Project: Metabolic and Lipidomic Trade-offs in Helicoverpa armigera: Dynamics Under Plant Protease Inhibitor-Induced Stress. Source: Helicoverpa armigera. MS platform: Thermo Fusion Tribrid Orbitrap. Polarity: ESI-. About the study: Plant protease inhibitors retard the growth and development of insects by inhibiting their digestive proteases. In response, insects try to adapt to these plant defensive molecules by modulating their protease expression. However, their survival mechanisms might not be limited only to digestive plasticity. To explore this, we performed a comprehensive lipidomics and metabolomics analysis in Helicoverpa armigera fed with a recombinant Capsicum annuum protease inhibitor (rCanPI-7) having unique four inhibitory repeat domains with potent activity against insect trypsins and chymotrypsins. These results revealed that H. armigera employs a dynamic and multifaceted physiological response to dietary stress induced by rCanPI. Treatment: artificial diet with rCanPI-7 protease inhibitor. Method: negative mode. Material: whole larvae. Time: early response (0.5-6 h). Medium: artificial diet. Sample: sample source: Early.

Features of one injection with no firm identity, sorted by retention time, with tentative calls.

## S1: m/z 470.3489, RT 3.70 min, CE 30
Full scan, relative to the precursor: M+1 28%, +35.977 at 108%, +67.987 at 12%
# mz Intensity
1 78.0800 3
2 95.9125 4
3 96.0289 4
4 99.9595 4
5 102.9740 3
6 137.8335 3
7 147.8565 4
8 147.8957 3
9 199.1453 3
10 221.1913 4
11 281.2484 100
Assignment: Ion formula probably C26H48NO6-. Estimated probability 0.85.
Fragment ions: 281.2484 = C18H33O2- loss of C8H15NO4

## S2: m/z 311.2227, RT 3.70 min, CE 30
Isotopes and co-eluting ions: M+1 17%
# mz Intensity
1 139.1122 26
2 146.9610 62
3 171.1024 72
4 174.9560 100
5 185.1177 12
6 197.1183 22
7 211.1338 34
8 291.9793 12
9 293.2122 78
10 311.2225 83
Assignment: Ion formula probably C18H31O4-. May be an in-source fragment. Estimated probability 0.67.
Fragment ions: 139.1122 = C9H15O- loss of C9H16O3 | 171.1024 = C9H15O3- loss of C9H16O | 185.1177 = C10H17O3- loss of C8H14O | 197.1183 = C11H17O3- loss of C7H14O | 211.1338 = C12H19O3- loss of C6H12O | 293.2122 = C18H29O3- loss of H2O | 311.2225 = C18H31O4- (precursor)

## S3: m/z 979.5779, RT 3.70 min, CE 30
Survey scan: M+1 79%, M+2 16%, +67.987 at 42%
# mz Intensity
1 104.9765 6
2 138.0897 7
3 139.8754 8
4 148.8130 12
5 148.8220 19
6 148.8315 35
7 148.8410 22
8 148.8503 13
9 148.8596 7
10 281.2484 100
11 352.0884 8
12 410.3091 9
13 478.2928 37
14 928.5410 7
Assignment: Ion formula probably C56H83O14-. Estimated probability 0.51.
Fragment ions: 281.2484 = C18H33O2- | 478.2928 = C27H42O7-•

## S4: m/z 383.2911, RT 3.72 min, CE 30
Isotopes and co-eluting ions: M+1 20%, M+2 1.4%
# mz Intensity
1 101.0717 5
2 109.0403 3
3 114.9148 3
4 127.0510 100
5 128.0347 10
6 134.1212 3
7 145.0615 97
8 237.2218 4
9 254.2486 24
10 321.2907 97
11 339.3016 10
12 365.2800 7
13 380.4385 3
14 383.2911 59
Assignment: [M-H]- of C21H40N2O4; probably Gln-C16:0, CCCCCCCCCCCCCCCC(=O)NC(CCC(N)=O)C(=O)O or a near isomer. Class: Carboxylic acids and derivatives. Estimated probability 0.86.
Fragment ions: 101.0717 = C4H9N2O- | 127.0510 = C5H7N2O2- | 128.0347 = C5H6NO3- | 145.0615 = C5H9N2O3- | 237.2218 = C16H29O- loss of C5H10N2O3 | 254.2486 = C16H32NO- loss of C5H7NO3 | 321.2907 = C20H37N2O- loss of CH2O3 | 339.3016 = C20H39N2O2- loss of CO2 | 365.2800 = C21H37N2O3- loss of H2O | 383.2911 = C21H39N2O4- (precursor)
Possible structures for C21H40N2O4 [M-H]- (probability): Gln-C16:0, CCCCCCCCCCCCCCCC(=O)NC(CCC(N)=O)C(=O)O, p=0.86 | not listed, p=0.14

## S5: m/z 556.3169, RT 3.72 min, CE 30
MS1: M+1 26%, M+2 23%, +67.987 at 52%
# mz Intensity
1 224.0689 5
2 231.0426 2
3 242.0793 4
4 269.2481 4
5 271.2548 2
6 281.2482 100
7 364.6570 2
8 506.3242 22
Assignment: Tentatively the lipid LPC 18:1 (C26H52NO7P, [M+Cl]-). Estimated probability 0.56.
Fragment ions: 281.2482 = C18H33O2-

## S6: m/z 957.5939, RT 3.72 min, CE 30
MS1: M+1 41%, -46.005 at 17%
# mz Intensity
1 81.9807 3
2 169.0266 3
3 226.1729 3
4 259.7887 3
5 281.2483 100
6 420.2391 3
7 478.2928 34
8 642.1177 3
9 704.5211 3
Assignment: Ion formula probably C46H91N2O14P2-. This scan alone may not settle the call. Estimated probability 0.82.
Fragment ions: 281.2483 = C18H33O2- | 478.2928 = C23H45NO7P-

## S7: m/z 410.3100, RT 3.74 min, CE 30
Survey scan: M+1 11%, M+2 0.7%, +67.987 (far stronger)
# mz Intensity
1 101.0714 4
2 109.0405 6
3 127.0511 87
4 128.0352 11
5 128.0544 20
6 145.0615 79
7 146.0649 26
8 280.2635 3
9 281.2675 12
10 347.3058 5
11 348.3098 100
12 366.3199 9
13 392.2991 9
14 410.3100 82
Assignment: Ion formula C23H41N2O4-; adduct and structure open. Class: Carboxylic acids and derivatives. The selected precursor is its M+1 isotope peak. Estimated probability 0.97.

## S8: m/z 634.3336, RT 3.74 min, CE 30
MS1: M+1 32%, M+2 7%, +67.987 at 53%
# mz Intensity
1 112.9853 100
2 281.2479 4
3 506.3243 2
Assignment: Ion formula probably C28H54NNaO11P-. This ion alone may not settle the call. Estimated probability 0.63.
Fragment ions: 112.9853 = C2H2NaO4- | 281.2479 = C18H33O2-
